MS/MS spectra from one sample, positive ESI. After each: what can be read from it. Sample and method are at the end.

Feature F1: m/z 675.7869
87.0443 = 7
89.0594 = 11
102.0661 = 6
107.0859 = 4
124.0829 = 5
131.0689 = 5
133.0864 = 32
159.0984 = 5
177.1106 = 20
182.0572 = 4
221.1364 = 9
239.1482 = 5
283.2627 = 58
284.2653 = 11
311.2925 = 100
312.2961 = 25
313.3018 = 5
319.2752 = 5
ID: Small ions: 89.0594 C4H9O2+, 87.0443 C4H7O2+. No confident formula. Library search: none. Observed at 7.0 min.

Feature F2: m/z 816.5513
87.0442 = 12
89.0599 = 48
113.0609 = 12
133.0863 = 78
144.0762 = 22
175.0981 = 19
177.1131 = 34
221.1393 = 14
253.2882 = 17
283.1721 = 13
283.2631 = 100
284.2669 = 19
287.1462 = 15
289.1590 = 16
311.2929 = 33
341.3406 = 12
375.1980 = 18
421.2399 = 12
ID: Small ions: 144.0762 C5H10N3O2+, 89.0599 C4H9O2+, 87.0442 C4H7O2+. No confident formula. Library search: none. Observed at 8.0 min.

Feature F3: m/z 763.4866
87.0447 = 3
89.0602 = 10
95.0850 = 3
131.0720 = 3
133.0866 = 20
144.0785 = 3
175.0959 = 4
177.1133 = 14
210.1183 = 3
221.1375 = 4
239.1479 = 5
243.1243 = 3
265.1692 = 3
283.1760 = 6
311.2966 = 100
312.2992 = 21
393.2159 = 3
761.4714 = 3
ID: Small ions: 89.0602 C4H9O2+. No confident formula. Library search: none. Observed at 7.3 min.

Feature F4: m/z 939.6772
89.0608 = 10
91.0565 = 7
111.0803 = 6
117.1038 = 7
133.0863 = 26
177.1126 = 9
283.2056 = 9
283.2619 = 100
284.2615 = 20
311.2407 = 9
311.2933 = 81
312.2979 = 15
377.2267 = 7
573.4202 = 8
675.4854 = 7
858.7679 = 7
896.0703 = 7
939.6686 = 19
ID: No confident formula. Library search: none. Observed at 9.1 min.

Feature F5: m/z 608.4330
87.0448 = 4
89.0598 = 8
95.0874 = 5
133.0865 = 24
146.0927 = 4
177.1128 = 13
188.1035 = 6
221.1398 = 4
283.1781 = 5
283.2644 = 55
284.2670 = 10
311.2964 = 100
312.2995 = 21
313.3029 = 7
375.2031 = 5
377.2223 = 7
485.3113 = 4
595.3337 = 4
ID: Small ions: 89.0598 C4H9O2+. No confident formula. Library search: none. Observed at 7.3 min.

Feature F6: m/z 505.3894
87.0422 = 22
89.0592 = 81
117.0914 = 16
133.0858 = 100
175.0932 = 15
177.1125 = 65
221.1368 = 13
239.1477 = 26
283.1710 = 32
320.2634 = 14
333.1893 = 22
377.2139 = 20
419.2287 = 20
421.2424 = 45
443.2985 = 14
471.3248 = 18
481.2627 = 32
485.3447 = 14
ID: Small ions: 117.0914 C6H13O2+, 89.0592 C4H9O2+. No confident formula. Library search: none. Observed at 8.2 min.

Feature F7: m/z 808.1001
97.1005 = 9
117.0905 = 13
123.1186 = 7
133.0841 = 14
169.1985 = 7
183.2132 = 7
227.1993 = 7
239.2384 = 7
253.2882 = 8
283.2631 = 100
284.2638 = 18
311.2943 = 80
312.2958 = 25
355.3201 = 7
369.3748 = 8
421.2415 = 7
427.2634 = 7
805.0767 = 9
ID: Small ions: 97.1005 C7H13+. No confident formula. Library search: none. Observed at 9.5 min.

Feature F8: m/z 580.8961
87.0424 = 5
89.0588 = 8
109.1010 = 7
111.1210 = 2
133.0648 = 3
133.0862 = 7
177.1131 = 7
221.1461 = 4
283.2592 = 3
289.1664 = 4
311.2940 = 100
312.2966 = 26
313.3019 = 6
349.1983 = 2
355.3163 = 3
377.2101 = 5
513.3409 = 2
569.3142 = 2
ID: Small ions: 109.1010 C8H13+, 89.0588 C4H9O2+. No confident formula. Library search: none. Observed at 7.8 min.

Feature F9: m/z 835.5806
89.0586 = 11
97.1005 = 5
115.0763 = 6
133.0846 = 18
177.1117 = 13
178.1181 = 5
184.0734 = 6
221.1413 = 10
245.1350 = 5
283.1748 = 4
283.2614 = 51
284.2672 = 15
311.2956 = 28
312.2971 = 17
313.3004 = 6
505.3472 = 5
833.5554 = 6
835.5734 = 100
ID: Ion formula probably C42H84NaO14+. Another ion of the same compound would help confirm this. Observed at 8.0 min.

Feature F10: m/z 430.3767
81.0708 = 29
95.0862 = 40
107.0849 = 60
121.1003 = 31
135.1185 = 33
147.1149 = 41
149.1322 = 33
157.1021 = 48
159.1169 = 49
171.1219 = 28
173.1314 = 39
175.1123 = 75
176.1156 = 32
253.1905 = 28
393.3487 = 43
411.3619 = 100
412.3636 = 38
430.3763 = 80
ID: Likely formula C29H48O2 ([M+H]+, ion C29H49O2+). Likely class: Steroids and steroid derivatives. The selected precursor is its M+1 isotope peak. Estimated probability 0.75. Observed at 8.5 min.

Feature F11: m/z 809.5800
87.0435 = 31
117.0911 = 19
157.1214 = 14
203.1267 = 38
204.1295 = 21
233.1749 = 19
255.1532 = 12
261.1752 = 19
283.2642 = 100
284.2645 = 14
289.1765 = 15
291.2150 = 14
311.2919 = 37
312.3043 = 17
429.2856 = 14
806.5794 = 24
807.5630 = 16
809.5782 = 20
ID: Small ions: 87.0435 C4H7O2+. No confident formula. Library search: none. Observed at 8.8 min.

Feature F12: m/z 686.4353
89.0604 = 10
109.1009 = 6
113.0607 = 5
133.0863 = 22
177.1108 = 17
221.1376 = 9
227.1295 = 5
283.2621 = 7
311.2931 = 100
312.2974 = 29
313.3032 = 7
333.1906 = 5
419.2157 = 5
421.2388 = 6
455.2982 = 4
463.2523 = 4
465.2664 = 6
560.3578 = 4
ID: Small ions: 109.1009 C8H13+, 89.0604 C4H9O2+. No confident formula. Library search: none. Observed at 7.4 min.

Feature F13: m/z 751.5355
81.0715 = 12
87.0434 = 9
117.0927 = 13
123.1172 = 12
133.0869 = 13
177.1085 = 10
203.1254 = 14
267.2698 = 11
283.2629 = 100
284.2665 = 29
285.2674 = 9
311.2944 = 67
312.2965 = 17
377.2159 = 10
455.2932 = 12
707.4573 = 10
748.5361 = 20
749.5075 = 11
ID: Small ions: 123.1172 C9H15+, 87.0434 C4H7O2+. No confident formula. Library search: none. Observed at 8.6 min.

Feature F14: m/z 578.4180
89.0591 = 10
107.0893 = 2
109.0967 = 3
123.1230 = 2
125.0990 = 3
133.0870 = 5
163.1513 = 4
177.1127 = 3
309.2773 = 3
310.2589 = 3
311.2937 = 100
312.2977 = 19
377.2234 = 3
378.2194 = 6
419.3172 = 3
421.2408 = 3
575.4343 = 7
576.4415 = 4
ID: Small ions: 89.0591 C4H9O2+. Candidate ion formulas, none certain: C37H56NO4+ (score 0.09, explains 47%). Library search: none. Observed at 7.8 min.

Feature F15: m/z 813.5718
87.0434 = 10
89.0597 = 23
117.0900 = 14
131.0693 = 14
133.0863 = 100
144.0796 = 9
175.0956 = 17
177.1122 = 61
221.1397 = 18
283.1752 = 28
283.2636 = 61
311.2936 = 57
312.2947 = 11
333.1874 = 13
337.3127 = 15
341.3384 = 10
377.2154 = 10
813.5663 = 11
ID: Small ions: 89.0597 C4H9O2+, 87.0434 C4H7O2+. No confident formula. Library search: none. Observed at 8.0 min.

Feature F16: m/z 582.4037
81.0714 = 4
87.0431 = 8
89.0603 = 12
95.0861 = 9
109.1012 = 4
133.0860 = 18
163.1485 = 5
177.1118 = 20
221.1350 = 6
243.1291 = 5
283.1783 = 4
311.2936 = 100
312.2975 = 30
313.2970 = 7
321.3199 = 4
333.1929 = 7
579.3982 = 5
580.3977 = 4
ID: Small ions: 163.1485 C12H19+, 95.0861 C7H11+, 89.0603 C4H9O2+, 87.0431 C4H7O2+. No confident formula. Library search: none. Observed at 7.6 min.

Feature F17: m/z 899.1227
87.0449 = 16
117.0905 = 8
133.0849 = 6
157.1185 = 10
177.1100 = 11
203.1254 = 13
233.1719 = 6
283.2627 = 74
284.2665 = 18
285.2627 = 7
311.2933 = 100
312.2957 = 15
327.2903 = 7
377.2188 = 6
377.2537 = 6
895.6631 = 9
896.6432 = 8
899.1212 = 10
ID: Small ions: 87.0449 C4H7O2+. No confident formula. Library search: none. Observed at 9.2 min.

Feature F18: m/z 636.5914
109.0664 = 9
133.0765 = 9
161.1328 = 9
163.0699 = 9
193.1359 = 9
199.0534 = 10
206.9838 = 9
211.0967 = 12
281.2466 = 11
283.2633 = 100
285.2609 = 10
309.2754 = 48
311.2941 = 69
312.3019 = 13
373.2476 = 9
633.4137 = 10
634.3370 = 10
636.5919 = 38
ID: Likely formula C40H78NO4 ([M]+, ion C40H78NO4+). This scan alone may not settle the call. Estimated probability 0.80. Observed at 9.0 min.
Chance of each structure for C40H78NO4 [M]+: CCCCCCCCC=CCCCCCCCC(=O)OCC[N+](C)(C)CCOC(=O)CCCCCCCCCCCCCCC (in silico) (0.15); something else (0.85)

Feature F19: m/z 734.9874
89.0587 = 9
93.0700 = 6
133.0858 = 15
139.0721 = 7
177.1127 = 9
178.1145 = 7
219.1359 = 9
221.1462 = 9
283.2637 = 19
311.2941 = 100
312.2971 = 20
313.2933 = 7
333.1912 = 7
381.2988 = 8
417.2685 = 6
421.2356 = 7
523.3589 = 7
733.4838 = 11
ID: Small ions: 93.0700 C7H9+, 89.0587 C4H9O2+. No confident formula. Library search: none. Observed at 7.7 min.

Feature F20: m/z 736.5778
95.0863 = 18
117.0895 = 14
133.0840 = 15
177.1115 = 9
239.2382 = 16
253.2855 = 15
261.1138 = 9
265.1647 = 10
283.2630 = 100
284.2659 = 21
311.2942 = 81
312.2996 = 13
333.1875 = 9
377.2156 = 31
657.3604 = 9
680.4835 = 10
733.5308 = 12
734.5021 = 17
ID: Small ions: 95.0863 C7H11+. No confident formula. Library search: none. Observed at 8.8 min.

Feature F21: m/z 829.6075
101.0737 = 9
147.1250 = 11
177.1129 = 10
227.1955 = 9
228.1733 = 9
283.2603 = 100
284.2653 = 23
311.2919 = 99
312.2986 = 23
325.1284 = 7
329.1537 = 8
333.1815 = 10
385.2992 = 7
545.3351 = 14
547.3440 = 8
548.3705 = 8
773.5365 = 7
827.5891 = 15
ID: Small ions: 147.1250 C5H15N4O+. No confident formula. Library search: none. Observed at 9.4 min.

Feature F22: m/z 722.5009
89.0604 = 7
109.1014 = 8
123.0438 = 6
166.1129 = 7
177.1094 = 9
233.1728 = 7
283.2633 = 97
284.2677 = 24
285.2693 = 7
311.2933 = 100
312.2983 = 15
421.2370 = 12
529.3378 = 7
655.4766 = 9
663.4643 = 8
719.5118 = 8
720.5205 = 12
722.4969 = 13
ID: Small ions: 109.1014 C8H13+, 89.0604 C4H9O2+. No confident formula. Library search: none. Observed at 8.8 min.

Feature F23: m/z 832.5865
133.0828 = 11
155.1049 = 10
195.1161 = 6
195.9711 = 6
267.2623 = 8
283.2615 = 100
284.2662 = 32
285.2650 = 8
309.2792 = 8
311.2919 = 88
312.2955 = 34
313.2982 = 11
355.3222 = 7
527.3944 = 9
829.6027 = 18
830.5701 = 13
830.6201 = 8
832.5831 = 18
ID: No confident formula. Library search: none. Observed at 9.4 min.

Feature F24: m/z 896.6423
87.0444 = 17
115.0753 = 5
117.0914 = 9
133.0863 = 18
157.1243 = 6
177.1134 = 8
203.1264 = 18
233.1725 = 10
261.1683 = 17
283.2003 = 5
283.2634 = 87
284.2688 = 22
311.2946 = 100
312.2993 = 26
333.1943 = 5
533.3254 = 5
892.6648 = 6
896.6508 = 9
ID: Small ions: 117.0914 C6H13O2+, 87.0444 C4H7O2+. No confident formula. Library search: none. Observed at 9.2 min.

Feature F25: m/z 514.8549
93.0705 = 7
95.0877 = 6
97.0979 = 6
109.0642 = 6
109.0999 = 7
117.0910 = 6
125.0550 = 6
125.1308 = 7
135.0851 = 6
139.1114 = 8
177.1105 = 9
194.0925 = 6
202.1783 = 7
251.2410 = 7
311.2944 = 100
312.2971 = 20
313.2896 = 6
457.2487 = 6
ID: Small ions: 93.0705 C7H9+. No confident formula. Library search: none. Observed at 7.9 min.

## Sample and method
Source: Homo sapiens
Acquired on: maXis
Study design: Skin swab metabolomics from transplant recipients on immunosuppressant therapy. Swabs were taken from face, hand and axilla at two visits (clinic ). The design supports comparing body sites within the same subjects.
Sample metadata: extract: methanol 100%; method: reverse phase C18, ESI positive, maXis Impact HD; side: Left; time: lab visit; treatment: immunosuppressant therapy after organ transplant; material: face skin swab; clinical group: transplant recipients, chronic illness
Study: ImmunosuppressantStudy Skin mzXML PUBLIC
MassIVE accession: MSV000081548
